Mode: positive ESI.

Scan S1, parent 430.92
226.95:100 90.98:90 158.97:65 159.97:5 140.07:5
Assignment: Reads as inorganic or metal-containing ion. RT = 7.7 min

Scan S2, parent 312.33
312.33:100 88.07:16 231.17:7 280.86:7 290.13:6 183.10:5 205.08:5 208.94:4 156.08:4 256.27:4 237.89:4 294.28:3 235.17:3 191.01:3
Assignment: Ion formula probably C20H42NO+. This scan alone may not settle the call. RT = 5.1 min

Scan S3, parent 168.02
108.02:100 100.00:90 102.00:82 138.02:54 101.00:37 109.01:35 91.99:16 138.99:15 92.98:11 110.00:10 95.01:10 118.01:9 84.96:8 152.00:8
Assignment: Likely magnesium adduct ion: MgC5H8N2OS+. RT = 2.8 min

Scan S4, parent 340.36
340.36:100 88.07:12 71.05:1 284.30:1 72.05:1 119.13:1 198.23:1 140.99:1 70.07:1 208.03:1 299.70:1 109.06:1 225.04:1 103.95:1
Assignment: Ion formula probably C22H46NO+. This scan alone may not settle the call. RT = 5.5 min

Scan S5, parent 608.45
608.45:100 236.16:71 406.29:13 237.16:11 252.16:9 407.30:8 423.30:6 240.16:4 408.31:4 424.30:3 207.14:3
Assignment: Ion formula probably C35H62NO7+. This scan alone may not settle the call. RT = 6.0 min

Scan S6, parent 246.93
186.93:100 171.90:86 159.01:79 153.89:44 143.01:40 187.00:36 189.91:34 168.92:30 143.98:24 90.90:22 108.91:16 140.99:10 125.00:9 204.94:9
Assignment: Reads as inorganic or metal-containing ion. This scan alone may not settle the call. RT = 3.7 min

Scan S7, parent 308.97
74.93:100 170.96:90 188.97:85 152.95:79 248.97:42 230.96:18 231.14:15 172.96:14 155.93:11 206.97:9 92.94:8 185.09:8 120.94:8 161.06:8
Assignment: Reads as inorganic or metal-containing ion. RT = 3.7 min

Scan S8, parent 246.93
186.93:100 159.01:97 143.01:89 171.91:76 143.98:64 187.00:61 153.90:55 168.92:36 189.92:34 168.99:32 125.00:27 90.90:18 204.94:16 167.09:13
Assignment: Reads as inorganic or metal-containing ion. This scan alone may not settle the call. RT = 3.2 min

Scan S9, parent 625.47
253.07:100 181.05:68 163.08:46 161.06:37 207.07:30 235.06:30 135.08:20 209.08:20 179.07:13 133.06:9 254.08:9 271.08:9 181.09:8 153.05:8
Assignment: Ion formula probably C36H65O8+. RT = 5.6 min

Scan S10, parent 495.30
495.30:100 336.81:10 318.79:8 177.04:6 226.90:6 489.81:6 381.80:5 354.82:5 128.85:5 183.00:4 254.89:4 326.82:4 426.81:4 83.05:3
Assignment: Composition C29H45NaO3P+; not identified further. Another ion of the same compound would help confirm this. RT = 5.3 min

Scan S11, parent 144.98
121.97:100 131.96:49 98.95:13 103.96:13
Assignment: Likely chromium adduct ion: CrC2H7NO3+. RT = 5.1 min

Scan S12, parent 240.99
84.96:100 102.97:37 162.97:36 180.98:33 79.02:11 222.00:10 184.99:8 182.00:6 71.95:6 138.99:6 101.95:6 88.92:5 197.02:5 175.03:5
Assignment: Reads as inorganic or metal-containing ion. RT = 3.7 min

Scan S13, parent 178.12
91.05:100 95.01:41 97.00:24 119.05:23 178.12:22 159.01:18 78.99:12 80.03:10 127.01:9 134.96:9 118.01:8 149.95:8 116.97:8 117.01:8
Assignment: Ion formula probably C11H16NO+. RT = 4.1 min

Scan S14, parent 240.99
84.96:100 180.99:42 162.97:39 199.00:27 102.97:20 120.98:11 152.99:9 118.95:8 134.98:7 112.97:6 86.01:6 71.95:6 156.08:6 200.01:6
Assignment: Reads as inorganic or metal-containing ion. RT = 3.4 min

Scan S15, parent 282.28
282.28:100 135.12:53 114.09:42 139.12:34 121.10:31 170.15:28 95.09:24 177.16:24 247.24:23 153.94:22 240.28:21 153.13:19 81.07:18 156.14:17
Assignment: Composition C18H36NO+; not identified further. RT = 4.6 min

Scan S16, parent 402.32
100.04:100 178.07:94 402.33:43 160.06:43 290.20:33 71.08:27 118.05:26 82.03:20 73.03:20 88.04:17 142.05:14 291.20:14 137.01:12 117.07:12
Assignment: [M+H]+ of C22H43NO5; best candidate, uncertain: CCCCC(CC)COC(=O)CCN(O)CCC(=O)OCC(CC)CCCC. RT = 4.7 min.
Possible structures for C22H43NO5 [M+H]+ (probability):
- 0.64 CCCCC(CC)COC(=O)CCN(O)CCC(=O)OCC(CC)CCCC
- 0.36 other

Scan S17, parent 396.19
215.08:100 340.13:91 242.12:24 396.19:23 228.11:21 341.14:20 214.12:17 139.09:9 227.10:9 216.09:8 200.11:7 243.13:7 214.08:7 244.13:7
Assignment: Ion formula probably C22H26N3O4+. This scan alone may not settle the call. RT = 2.8 min

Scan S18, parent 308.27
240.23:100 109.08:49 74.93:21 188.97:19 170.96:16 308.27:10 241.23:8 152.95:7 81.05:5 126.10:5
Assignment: Likely formula C18H33N3O ([M+H]+, ion C18H34N3O+). Likely class: Fatty Acyls. RT = 4.0 min.
Possible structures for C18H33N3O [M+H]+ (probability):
- 0.16 CCCCCCCCCCCC(=O)NCCCn1cccn1 (in silico)
- 0.84 other

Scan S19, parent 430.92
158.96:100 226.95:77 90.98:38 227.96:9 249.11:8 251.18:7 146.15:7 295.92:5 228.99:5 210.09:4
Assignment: Reads as inorganic or metal-containing ion. RT = 7.2 min

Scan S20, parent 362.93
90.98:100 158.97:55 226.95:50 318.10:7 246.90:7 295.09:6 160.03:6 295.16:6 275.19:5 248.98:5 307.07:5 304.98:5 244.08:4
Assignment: Likely salt cluster ion: C2H9O10SNa6+. RT = 7.4 min

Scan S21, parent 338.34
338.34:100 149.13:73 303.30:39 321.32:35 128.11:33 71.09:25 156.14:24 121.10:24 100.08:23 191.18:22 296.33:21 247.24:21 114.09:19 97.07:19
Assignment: Likely formula C22H43NO ([M+H]+, ion C22H44NO+). RT = 5.3 min

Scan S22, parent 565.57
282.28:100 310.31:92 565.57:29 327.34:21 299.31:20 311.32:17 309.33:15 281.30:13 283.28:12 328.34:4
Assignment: [M+H]+ of C36H72N2O2; a weak lead is N-[2-(hexadecanoylamino)ethyl]octadecanamide, CCCCCCCCCCCCCCCCCC(=O)NCCNC(=O)CCCCCCCCCCCCCCC or something close to it. This scan alone may not settle the call. RT = 5.7 min.
Possible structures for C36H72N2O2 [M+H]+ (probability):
- 0.62 N-[2-(hexadecanoylamino)ethyl]octadecanamide, CCCCCCCCCCCCCCCCCC(=O)NCCNC(=O)CCCCCCCCCCCCCCC
- 0.38 other

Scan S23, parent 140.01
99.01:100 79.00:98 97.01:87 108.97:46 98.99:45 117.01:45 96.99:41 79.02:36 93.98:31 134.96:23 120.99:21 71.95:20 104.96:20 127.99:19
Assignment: Ion formula probably C2H7NO4P+. RT = 3.0 min

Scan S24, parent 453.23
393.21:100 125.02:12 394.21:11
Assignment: Ion formula probably C25H34NaO6+. RT = 4.3 min

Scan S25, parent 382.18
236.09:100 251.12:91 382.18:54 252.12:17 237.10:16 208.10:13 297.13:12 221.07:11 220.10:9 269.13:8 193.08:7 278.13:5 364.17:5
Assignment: [M+H]+ of C21H23N3O4; best candidate, uncertain: Fumindoline A, COc1ccc2c(c1)[nH]c1c(C=C(C)C)nc(C(=O)NCCCC(=O)O)cc12. RT = 2.9 min.
Possible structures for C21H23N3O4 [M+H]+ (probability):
- 0.63 Fumindoline A, COc1ccc2c(c1)[nH]c1c(C=C(C)C)nc(C(=O)NCCCC(=O)O)cc12
- 0.37 other

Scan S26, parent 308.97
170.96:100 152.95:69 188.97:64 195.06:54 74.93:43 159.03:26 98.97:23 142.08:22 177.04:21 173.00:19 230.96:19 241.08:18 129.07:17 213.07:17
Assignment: Reads as inorganic or metal-containing ion. This scan alone may not settle the call. RT = 2.9 min

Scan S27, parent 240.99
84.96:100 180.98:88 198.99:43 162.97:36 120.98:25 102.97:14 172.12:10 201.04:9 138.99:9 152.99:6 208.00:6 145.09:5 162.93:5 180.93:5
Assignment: Reads as inorganic or metal-containing ion. This scan alone may not settle the call. RT = 2.7 min

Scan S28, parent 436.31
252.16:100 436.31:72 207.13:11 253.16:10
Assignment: Ion formula probably C23H43NNaO5+. RT = 4.9 min

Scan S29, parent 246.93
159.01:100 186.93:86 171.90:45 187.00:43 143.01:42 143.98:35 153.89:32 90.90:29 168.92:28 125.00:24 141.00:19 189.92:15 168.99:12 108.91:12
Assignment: Reads as inorganic or metal-containing ion. This scan alone may not settle the call. RT = 2.9 min

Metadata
Mass spectrometer: Maxis II HD Bruker q-TOF
Study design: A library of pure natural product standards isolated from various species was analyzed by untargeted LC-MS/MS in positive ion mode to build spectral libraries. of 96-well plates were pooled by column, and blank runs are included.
Sample metadata: run type: standard
Title: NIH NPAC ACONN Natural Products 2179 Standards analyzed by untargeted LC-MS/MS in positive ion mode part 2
